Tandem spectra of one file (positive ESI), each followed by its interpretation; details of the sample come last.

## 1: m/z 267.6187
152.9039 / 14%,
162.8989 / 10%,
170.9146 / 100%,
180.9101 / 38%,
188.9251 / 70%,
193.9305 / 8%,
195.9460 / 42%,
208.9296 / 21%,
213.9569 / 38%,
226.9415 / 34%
Reads as inorganic or metal-containing ion. It comes off at 8.9 min.

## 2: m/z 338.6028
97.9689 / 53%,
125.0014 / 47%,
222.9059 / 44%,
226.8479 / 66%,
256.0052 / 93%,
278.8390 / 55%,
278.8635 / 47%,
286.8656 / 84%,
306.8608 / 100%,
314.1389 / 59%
Reads as inorganic or metal-containing ion. It comes off at 9.0 min.

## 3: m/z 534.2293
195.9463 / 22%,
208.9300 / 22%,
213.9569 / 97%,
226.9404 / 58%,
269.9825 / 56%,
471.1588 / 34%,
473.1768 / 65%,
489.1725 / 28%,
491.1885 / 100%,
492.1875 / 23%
Precursor loses C2H7N to 489.1725. It comes off at 8.9 min.

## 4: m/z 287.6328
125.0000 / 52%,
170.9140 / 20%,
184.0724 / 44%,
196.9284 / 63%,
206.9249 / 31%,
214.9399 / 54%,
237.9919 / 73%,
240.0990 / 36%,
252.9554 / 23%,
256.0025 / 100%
Not annotated. It comes off at 8.4 min.

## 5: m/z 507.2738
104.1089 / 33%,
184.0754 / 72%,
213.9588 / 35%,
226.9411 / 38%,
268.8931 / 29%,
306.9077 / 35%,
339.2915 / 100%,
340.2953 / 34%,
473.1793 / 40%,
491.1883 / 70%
No confident match or formula. It comes off at 8.9 min.

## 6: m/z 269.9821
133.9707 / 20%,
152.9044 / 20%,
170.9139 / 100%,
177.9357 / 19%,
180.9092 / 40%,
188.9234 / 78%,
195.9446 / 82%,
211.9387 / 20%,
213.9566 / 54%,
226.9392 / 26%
Reads as inorganic or metal-containing ion. It comes off at 8.8 min.

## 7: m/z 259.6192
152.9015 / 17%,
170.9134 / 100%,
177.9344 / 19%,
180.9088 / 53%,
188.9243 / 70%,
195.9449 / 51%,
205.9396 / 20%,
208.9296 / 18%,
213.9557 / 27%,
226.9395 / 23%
Reads as inorganic or metal-containing ion. It comes off at 9.1 min.

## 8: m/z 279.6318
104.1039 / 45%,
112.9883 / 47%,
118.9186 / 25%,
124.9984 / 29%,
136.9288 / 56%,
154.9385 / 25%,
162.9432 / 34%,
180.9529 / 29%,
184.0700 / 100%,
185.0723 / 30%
Reads as inorganic or metal-containing ion. It comes off at 9.0 min.

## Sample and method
Organism: Homo sapiens
MS platform: maXis
Preparation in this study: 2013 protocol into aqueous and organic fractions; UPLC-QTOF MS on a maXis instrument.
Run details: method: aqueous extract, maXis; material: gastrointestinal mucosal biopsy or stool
Title: Human dataset
